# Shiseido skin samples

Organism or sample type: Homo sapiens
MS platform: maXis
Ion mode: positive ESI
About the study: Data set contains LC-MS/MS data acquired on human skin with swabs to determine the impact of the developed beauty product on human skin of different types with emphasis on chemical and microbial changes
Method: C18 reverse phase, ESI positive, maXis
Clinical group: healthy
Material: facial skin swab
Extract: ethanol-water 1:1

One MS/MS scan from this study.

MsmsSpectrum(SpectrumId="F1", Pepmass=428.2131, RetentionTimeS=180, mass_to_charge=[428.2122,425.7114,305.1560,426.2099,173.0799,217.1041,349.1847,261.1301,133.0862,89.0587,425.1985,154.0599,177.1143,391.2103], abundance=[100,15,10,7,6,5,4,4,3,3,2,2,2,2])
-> Small ions: 89.0587 C4H9O2+.
